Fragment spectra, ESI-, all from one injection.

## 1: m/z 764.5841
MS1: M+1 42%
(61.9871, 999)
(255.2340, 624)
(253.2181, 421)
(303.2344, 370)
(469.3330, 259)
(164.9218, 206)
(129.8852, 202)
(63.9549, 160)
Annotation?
Ion formula probably C41H83NO9P-. Elutes at 12.1 min. Energy setting: 24.

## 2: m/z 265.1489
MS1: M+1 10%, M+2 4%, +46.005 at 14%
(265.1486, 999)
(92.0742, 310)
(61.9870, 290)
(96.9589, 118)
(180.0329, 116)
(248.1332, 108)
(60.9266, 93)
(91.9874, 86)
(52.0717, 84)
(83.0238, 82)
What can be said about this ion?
Ion formula probably C12H25O4S-. Elutes at 12.0 min. Energy setting: 24.

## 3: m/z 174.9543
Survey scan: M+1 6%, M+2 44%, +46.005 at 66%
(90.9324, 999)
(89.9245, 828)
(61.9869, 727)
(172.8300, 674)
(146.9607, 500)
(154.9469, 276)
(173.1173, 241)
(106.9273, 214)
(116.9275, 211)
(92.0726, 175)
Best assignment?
Likely inorganic or metal-containing ion. Elutes at 11.3 min. Energy setting: 24.

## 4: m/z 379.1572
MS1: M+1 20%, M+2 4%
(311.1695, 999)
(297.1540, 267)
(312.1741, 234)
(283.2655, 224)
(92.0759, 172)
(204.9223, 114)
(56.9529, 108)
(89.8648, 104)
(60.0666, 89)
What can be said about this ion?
Ion C18H28NaO5S-, likely [M-H+HCOONa]- of C17H28O3S; structure open. Another ion of the same compound would help confirm this. Elutes at 11.5 min. Energy setting: 24.
Peak formulas, by exact mass: 311.1695 C17H27O3S-; 297.1540 C16H25O3S-

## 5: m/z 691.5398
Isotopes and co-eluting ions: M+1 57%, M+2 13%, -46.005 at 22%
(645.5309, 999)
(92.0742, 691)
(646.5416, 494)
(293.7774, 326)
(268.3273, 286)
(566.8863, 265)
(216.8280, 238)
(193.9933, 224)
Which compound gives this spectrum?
Likely inorganic or metal-containing ion. Elutes at 12.0 min. Energy setting: 24.

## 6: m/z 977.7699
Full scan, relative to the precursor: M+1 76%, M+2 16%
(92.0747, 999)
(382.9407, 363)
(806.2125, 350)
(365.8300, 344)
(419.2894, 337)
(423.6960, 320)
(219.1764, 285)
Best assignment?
Ion formula probably C58H105O11-. Much of the strong signal is not assigned to this ion. Elutes at 12.1 min. Energy setting: 24.

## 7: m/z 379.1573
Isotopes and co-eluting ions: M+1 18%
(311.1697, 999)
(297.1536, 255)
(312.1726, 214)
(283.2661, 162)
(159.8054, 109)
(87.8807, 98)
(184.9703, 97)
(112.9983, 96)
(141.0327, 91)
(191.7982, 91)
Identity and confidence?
Ion formula probably C18H28NaO5S-. Another ion of the same compound would help confirm this. Elutes at 11.1 min. Energy setting: 24.
Peak formulas, by exact mass: 311.1697 C17H27O3S-; 297.1536 C16H25O3S-; 141.0327 C8H6NaO-

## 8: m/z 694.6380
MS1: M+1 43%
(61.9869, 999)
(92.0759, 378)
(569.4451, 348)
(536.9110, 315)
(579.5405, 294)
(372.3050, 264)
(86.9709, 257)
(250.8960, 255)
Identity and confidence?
Ion formula probably C43H84NO5-. A better scan would help confirm this. Elutes at 10.9 min. Energy setting: 24.

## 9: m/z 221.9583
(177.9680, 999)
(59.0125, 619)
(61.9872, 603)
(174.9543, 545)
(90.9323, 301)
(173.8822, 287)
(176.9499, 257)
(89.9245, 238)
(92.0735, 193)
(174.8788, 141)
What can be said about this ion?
Likely inorganic or metal-containing ion. Elutes at 11.4 min. Energy setting: 24.

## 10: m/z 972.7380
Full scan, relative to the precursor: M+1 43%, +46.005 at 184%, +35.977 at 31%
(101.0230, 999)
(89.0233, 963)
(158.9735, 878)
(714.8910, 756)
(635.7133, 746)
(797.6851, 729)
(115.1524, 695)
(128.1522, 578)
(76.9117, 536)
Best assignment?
The ion is C54H102NO13-. Another ion of the same compound would help confirm this. Much of the strong signal is not assigned to this ion. Elutes at 11.8 min. Energy setting: 24.

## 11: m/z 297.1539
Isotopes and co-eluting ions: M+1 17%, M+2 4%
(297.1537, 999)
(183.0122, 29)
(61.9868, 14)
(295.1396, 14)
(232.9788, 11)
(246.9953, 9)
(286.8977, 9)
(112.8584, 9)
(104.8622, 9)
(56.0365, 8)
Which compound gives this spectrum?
The ion is C16H25O3S-. A better scan would help confirm this. Elutes at 11.5 min. Energy setting: 24.

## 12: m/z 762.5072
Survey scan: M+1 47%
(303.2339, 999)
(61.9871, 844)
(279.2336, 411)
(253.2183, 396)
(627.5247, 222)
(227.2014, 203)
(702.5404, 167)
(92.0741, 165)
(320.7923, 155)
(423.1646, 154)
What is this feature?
Ion formula probably C41H74NNaO8P-. Another ion of the same compound would help confirm this. Elutes at 12.0 min. Energy setting: 24.
Peak formulas, by exact mass: 303.2339 C20H31O2-; 279.2336 C18H31O2-; 253.2183 C16H29O2-; 227.2014 C14H27O2-

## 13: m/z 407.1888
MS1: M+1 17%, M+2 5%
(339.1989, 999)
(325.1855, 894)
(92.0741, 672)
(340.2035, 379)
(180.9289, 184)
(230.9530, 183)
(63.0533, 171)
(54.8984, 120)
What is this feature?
Ion formula probably C20H32NaO5S-. Another ion of the same compound would help confirm this. Elutes at 11.2 min. Energy setting: 24.
Peak formulas, by exact mass: 325.1855 C18H29O3S-

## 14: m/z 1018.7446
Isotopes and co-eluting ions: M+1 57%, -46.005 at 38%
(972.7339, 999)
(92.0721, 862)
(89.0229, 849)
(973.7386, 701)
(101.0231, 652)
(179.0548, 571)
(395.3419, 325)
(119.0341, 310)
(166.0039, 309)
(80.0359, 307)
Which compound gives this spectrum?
Ion formula probably C55H104NO15-. Elutes at 11.7 min. Energy setting: 24.

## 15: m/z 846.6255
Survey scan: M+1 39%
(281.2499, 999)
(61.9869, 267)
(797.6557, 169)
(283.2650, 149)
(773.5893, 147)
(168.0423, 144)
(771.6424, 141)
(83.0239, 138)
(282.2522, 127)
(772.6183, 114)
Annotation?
Ion formula probably C46H89NO10P-. Elutes at 11.5 min. Energy setting: 24.
Peak formulas, by exact mass: 283.2650 C18H35O2-; 281.2499 C18H33O2-; 168.0423 C8H8O4-•

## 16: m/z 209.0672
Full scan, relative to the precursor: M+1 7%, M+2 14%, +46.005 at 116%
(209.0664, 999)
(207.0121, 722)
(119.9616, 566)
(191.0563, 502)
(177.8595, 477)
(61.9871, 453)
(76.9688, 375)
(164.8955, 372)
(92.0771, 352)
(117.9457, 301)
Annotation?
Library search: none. Formula: undetermined. Precursor loses H2O to 191.0563. Elutes at 11.7 min. Energy setting: 24.

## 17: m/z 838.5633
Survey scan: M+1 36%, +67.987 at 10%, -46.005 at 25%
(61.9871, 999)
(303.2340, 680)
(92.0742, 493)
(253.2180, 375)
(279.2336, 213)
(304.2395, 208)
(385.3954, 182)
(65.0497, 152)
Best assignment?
Ion formula probably C46H81NO10P-. Elutes at 11.8 min. Energy setting: 24.

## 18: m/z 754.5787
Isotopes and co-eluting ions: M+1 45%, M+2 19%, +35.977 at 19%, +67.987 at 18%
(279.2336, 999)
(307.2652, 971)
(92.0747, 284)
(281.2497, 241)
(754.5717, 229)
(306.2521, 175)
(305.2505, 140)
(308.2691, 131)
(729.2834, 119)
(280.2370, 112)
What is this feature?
Ion formula probably C43H81NO7P-. Elutes at 11.3 min. Energy setting: 24.
Peak formulas, by exact mass: 754.5717 C43H81NO7P- (precursor); 307.2652 C20H35O2-; 281.2497 C18H33O2-; 279.2336 C18H31O2-

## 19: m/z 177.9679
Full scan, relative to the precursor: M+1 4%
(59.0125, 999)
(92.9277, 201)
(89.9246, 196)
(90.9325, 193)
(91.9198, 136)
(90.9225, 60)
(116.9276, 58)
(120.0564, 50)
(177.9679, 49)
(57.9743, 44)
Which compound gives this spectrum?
Likely inorganic or metal-containing ion. Elutes at 11.6 min. Energy setting: 24.

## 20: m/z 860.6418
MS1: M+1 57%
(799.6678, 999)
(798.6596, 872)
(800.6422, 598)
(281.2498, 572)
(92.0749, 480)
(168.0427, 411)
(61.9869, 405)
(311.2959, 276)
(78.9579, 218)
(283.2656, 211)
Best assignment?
The ion is C47H91NO10P-. Elutes at 12.1 min. Energy setting: 24.

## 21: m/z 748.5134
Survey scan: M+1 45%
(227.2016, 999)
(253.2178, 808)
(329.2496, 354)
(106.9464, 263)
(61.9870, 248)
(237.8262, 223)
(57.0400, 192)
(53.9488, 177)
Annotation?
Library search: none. Candidate ion formulas, none certain: C53H66NO2- 0.31. Elutes at 12.0 min. Energy setting: 24.

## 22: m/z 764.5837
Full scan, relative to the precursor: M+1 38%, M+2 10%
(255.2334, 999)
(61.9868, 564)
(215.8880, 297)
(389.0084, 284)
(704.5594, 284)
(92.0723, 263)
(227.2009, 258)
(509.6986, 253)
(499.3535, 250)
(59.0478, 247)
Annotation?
Ion formula probably C41H83NO9P-. Elutes at 11.4 min. Energy setting: 24.

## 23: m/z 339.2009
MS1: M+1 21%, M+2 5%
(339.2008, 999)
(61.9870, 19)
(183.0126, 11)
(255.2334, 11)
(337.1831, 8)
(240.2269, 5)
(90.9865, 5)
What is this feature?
Ion formula probably C19H31O3S-. A better scan would help confirm this. Elutes at 11.5 min. Energy setting: 24.

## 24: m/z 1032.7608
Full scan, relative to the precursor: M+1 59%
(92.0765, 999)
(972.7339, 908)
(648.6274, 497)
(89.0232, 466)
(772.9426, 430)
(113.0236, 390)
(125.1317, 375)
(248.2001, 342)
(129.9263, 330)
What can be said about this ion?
Ion formula probably C56H106NO15-. Elutes at 11.7 min. Energy setting: 24.

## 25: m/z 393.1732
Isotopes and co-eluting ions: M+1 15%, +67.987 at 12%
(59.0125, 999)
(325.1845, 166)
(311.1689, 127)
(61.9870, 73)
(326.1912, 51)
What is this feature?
Ion formula probably C19H30NaO5S-. Another ion of the same compound would help confirm this. Elutes at 11.0 min. Energy setting: 24.

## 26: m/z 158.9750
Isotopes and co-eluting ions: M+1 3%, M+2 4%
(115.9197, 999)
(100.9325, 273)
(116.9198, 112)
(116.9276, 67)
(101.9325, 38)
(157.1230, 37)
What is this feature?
Likely inorganic or metal-containing ion. Elutes at 11.9 min. Energy setting: 24.

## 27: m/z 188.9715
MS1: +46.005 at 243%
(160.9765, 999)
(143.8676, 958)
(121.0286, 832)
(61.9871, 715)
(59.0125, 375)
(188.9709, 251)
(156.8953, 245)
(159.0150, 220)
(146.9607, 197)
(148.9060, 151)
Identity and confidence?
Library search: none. Formula: undetermined. Precursor loses CO to 160.9765, C2H2O to 146.9607. Elutes at 11.8 min. Energy setting: 24.

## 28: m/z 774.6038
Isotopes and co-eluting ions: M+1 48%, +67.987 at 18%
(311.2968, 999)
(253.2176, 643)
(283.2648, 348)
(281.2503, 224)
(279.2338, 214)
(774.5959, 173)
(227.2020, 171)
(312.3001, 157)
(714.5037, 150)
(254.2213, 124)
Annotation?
A weak lead: PE 38:0, C43H86NO8P, [M-H]-. A better scan would help confirm this. Elutes at 12.2 min. Energy setting: 24.
Peak formulas, by exact mass: 774.5959 C43H85NO8P- (precursor); 311.2968 C20H39O2-; 283.2648 C18H35O2-; 279.2338 C18H31O2-; 253.2176 C16H29O2-; 227.2020 C14H27O2-

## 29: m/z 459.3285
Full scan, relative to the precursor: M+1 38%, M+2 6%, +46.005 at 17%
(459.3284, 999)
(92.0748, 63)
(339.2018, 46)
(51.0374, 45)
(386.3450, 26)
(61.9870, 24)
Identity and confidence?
Ion formula probably C32H43O2-. Possibly formed in the source. Elutes at 12.2 min. Energy setting: 24.

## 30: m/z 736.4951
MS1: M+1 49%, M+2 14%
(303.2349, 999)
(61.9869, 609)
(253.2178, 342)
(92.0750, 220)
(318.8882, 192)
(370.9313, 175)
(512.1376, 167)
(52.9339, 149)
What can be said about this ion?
Ion formula probably C41H71NO8P-. Elutes at 11.9 min. Energy setting: 24.

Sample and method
Species: Homo sapiens
Mass spectrometer: Thermo Q Exactive Orbitrap
Strain: mobilized peripheral blood CD34+ cells
Material: cultured cells
Sample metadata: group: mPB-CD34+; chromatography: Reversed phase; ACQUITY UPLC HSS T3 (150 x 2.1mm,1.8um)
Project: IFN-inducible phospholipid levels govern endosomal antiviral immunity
